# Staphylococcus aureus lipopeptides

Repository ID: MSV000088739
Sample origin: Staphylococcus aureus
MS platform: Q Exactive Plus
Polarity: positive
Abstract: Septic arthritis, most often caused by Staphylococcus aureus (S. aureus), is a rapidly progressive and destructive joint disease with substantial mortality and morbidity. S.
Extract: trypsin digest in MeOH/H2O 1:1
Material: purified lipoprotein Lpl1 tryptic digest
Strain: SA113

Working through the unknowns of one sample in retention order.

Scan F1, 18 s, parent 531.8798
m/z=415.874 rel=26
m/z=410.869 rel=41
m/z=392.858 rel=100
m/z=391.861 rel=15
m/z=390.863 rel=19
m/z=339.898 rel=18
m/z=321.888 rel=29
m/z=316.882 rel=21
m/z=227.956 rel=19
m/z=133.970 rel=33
Likely inorganic or metal-containing ion. Estimated probability 0.80.

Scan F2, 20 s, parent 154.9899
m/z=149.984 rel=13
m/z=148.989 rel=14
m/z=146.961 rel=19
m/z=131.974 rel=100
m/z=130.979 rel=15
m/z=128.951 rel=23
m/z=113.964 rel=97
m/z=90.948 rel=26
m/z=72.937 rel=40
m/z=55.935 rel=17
Likely inorganic or metal-containing ion. Estimated probability 0.80.

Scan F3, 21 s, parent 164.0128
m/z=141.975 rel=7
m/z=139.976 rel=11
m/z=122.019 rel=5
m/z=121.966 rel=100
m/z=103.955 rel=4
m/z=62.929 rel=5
Likely inorganic or metal-containing ion. Estimated probability 0.80.

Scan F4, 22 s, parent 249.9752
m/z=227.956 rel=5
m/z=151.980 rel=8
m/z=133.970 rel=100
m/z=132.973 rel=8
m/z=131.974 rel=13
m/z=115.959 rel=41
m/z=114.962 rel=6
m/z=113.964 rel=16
Likely inorganic or metal-containing ion. Estimated probability 0.80.

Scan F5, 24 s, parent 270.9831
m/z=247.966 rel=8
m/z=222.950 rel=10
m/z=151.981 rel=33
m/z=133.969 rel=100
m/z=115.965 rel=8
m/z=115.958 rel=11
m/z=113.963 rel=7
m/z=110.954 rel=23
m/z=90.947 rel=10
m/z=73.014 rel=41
Likely inorganic or metal-containing ion. Estimated probability 0.65.

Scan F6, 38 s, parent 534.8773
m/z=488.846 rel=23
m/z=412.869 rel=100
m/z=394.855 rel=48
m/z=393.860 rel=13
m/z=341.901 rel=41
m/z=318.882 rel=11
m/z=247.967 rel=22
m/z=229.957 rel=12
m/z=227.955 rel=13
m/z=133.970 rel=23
Likely inorganic or metal-containing ion. Estimated probability 0.80.

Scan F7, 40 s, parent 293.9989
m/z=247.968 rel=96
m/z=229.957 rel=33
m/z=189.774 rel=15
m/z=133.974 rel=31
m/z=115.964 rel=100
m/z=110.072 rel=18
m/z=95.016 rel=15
Likely inorganic or metal-containing ion. Estimated probability 0.80.

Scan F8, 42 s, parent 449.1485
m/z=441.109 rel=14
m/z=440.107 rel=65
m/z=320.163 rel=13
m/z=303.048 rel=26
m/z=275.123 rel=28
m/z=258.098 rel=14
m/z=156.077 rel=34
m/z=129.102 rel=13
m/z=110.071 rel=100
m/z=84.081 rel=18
Low-mass fragments fit 156.077 C6H10N3O2+, 129.102 C6H13N2O+, 110.071 C5H8N3+, 84.081 C5H10N+.

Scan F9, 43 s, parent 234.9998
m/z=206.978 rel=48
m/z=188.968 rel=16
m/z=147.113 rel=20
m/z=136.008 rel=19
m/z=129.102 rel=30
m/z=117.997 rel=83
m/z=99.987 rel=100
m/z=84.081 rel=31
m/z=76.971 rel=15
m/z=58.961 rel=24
Likely inorganic or metal-containing ion. Estimated probability 0.80.

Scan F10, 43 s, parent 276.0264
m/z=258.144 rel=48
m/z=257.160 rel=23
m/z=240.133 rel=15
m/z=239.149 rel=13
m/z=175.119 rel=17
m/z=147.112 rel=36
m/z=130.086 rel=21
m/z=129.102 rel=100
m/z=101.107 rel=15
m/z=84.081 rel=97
Low-mass fragments fit 84.081 C5H10N+.

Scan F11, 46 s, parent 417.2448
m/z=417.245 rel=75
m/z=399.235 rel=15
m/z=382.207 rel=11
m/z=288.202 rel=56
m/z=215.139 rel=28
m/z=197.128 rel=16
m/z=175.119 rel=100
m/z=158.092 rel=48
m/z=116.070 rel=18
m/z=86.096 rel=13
[M+H]+ of C17H32N6O6; a weak lead is isoleucylglutamylarginine, CCC(C)C(N)C(=O)NC(CCC(=O)O)C(=O)NC(CCCN=C(N)N)C(=O)O or something close to it. Class: Polypeptides. Estimated probability 0.52.
Annotated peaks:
  417.245: C17H33N6O6+ precursor
  399.235: C17H31N6O5+ (H2O lost)
  382.207: C17H28N5O5+ (H2O + NH3 lost)
  288.202: C12H26N5O3+
  215.139: C10H19N2O3+
  197.128: C10H17N2O2+
  175.119: C6H15N4O2+
  158.092: C6H12N3O2+
  116.070: C5H10NO2+
  86.096: C5H12N+

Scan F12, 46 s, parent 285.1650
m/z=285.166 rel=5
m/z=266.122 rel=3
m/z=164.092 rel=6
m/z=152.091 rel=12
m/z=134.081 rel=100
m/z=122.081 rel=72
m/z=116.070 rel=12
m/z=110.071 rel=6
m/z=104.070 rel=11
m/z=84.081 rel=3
Likely formula C10H24N2O7 ([M+H]+, ion C10H25N2O7+). Estimated probability 0.78.
Annotated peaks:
  285.166: C10H25N2O7+ precursor
  164.092: C6H14NO4+
  152.091: C5H14NO4+
  134.081: C5H12NO3+
  122.081: C4H12NO3+
  116.070: C5H10NO2+
  104.070: C4H10NO2+
Possible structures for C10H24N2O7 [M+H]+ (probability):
  OCC(CO)(CO)NCOCNC(CO)(CO)CO (in silico) (13%)
  not listed (87%)

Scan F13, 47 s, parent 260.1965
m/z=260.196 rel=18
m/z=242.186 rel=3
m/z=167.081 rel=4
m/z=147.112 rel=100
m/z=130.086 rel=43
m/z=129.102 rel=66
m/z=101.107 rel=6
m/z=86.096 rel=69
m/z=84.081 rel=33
Likely formula C12H25N3O3 ([M+H]+, ion C12H26N3O3+). Class: Carboxylic acids and derivatives. Estimated probability 1.00.
Annotated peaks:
  260.196: C12H26N3O3+ precursor
  147.112: C6H15N2O2+
  130.086: C6H12NO2+
  129.102: C6H13N2O+
  101.107: C5H13N2+
  86.096: C5H12N+
  84.081: C5H10N+
Possible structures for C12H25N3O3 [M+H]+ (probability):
  isoleucyl-lysine, CCC(C)C(N)C(=O)NC(CCCCN)C(=O)O (20%)
  leucyllysine, CC(C)CC(N)C(=O)NC(CCCCN)C(=O)O (12%)
  not listed (68%)

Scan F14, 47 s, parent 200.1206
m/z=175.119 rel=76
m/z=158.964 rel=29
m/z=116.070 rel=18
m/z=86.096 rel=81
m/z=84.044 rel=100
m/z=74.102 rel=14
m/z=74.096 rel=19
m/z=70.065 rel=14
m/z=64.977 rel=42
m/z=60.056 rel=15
Low-mass fragments fit 86.096 C5H12N+, 74.096 C4H12N+, 70.065 C4H8N+.

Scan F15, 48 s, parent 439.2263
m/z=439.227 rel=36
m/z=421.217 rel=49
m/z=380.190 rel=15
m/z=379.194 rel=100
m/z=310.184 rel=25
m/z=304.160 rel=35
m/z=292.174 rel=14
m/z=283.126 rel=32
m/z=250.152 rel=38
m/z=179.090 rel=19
Tentative composition C17H32N6NaO6+. Estimated probability 0.85.
Annotated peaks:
  439.227: C17H32N6NaO6+ precursor
  421.217: C17H30N6NaO5+ (H2O lost)
  379.194: C16H28N4NaO5+ (CH4N2O lost)
  310.184: C12H25N5NaO3+
  283.126: C11H20N2NaO5+
  250.152: C11H21N3NaO2+
  179.090: C6H12N4NaO+

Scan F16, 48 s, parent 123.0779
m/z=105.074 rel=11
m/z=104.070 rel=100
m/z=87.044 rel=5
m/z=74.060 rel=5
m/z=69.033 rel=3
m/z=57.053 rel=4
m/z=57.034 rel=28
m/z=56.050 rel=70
Low-mass fragments fit 57.034 C3H5O+, 56.050 C3H6N+.

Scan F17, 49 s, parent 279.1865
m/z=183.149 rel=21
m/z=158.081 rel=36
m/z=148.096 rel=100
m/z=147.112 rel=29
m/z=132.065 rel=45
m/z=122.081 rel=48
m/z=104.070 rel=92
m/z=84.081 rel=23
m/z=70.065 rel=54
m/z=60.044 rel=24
Low-mass fragments fit 147.112 C6H15N2O2+, 104.070 C4H10NO2+, 84.081 C5H10N+, 70.065 C4H8N+, 60.044 C2H6NO+.

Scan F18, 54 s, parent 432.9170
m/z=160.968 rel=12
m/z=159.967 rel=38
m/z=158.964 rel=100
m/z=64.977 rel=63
Likely inorganic or metal-containing ion. Estimated probability 0.65.

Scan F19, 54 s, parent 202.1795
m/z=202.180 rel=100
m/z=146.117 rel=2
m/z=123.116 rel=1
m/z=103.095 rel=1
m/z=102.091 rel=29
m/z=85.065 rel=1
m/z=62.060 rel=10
[M+H]+ of C11H23NO2, probably 4-Hydroxy-1-(2-hydroxyethyl)-2,2,6,6-tetramethylpiperidine, CC1(C)CC(O)CC(C)(C)N1CCO. Class: Piperidines. Estimated probability 0.78.
Annotated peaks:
  202.180: C11H24NO2+ precursor
  146.117: C7H16NO2+ (C4H8 lost)
  123.116: C9H15+ (C2H9NO2 lost)
  102.091: C5H12NO+
  85.065: C5H9O+
  62.060: C2H8NO+
Possible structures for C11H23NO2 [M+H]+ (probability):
  4-Hydroxy-1-(2-hydroxyethyl)-2,2,6,6-tetramethylpiperidine, CC1(C)CC(O)CC(C)(C)N1CCO (78%)
  1-(2-hydroxyethyl)-2,2,5,6-tetramethylpiperidin-4-ol, CC1C(O)CC(C)(C)N(CCO)C1C (4%)
  1-(2-hydroxyethyl)-2,2,5,5-tetramethylpiperidin-4-ol, CC1(C)CN(CCO)C(C)(C)CC1O (4%)
  not listed (14%)

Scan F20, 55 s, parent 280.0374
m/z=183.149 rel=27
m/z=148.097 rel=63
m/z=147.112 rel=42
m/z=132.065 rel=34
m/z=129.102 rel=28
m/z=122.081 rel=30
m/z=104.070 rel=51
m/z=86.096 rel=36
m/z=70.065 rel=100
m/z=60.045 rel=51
Low-mass fragments fit 70.065 C4H8N+, 60.045 C2H6NO+.

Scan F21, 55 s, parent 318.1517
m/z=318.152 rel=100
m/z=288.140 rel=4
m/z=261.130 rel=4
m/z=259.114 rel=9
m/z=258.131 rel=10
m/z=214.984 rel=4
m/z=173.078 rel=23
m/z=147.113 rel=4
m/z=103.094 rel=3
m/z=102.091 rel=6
Neutral losses: CH2O to 288.140, C2H4O2 to 258.131. Low-mass fragments fit 147.113 C6H15N2O2+, 102.091 C5H12NO+.

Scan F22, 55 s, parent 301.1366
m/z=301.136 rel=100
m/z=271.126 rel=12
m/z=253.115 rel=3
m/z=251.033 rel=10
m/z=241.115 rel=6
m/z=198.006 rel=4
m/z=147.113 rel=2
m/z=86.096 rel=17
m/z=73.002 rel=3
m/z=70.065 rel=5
Neutral losses: CH2O to 271.126, C2H4O2 to 241.115. Low-mass fragments fit 147.113 C6H15N2O2+, 86.096 C5H12N+, 70.065 C4H8N+.

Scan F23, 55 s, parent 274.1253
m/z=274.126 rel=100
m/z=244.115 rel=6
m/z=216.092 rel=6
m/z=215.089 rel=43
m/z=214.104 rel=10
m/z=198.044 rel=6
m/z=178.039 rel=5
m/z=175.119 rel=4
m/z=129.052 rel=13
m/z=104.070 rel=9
Neutral losses: CH2O to 244.115, C2H4O2 to 214.104. Low-mass fragments fit 104.070 C4H10NO2+. Formula candidates: C16H20NOS+ (score 0.13, explains 30%).

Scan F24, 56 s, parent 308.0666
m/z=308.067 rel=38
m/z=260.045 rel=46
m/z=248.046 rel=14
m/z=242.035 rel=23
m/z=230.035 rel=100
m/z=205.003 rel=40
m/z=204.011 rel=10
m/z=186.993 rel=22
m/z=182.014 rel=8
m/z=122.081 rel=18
Neutral losses: C2H4O2 to 248.046.

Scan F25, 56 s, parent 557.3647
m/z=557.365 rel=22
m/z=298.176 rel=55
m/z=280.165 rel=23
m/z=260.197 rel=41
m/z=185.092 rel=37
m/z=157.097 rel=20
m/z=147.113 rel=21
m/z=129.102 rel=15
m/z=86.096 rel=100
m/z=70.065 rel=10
Likely formula C26H48N6O7 ([M+H]+, ion C26H49N6O7+). Estimated probability 0.80.
Annotated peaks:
  557.365: C26H49N6O7+ precursor
  298.176: C14H24N3O4+
  280.165: C14H22N3O3+
  260.197: C12H26N3O3+
  185.092: C8H13N2O3+
  157.097: C7H13N2O2+
  147.113: C6H15N2O2+
  129.102: C6H13N2O+
  86.096: C5H12N+
  70.065: C4H8N+

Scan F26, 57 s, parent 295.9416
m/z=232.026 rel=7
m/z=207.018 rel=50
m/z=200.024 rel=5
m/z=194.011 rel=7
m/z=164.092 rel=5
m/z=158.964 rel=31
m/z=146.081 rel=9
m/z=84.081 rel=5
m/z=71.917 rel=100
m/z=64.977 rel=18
Low-mass fragments fit 84.081 C5H10N+.

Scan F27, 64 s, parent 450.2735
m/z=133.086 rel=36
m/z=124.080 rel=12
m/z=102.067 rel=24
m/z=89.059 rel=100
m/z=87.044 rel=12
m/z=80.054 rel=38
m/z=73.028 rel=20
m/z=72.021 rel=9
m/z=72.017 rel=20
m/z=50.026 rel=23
Low-mass fragments fit 133.086 C6H13O3+, 89.059 C4H9O2+, 87.044 C4H7O2+, 73.028 C3H5O2+.

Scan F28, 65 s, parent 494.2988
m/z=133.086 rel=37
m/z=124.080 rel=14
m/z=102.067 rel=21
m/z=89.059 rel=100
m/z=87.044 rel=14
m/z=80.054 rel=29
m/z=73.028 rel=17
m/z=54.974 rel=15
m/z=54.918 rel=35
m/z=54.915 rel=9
Low-mass fragments fit 133.086 C6H13O3+, 89.059 C4H9O2+, 87.044 C4H7O2+, 73.028 C3H5O2+.

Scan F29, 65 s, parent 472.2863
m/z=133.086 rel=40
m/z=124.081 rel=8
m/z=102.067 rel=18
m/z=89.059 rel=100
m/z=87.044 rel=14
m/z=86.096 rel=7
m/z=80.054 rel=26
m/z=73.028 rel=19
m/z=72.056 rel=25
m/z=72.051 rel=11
Low-mass fragments fit 133.086 C6H13O3+, 89.059 C4H9O2+, 87.044 C4H7O2+, 86.096 C5H12N+, 73.028 C3H5O2+.

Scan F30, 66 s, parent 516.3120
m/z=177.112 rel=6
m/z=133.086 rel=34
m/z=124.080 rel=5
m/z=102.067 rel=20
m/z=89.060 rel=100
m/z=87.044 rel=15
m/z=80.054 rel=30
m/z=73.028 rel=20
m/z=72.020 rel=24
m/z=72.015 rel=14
Low-mass fragments fit 133.086 C6H13O3+, 89.060 C4H9O2+, 87.044 C4H7O2+, 73.028 C3H5O2+.

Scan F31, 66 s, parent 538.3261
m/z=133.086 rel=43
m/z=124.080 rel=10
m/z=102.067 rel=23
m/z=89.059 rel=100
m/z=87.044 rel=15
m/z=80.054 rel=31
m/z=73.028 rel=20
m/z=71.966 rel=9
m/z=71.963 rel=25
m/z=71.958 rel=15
Low-mass fragments fit 133.086 C6H13O3+, 89.059 C4H9O2+, 87.044 C4H7O2+, 73.028 C3H5O2+.

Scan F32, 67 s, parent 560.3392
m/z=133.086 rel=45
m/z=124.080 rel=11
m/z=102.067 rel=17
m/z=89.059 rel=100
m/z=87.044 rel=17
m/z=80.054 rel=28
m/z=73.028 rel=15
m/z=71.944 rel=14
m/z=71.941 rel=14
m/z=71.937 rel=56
Low-mass fragments fit 133.086 C6H13O3+, 89.059 C4H9O2+, 87.044 C4H7O2+, 73.028 C3H5O2+.

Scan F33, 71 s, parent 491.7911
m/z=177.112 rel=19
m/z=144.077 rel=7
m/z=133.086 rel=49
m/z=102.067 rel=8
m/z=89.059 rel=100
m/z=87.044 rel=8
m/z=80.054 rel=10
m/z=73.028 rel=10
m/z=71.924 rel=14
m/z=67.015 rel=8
Low-mass fragments fit 144.077 C5H10N3O2+, 133.086 C6H13O3+, 89.059 C4H9O2+, 87.044 C4H7O2+, 73.028 C3H5O2+.

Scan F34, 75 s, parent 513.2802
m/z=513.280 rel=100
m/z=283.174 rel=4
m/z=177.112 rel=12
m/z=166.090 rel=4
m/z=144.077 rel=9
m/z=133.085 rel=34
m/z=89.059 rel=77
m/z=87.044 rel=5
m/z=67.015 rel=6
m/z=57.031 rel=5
Low-mass fragments fit 144.077 C5H10N3O2+, 133.085 C6H13O3+, 89.059 C4H9O2+, 87.044 C4H7O2+. Formula candidates: C28H42NaO7+ (score 0.19, explains 66%).
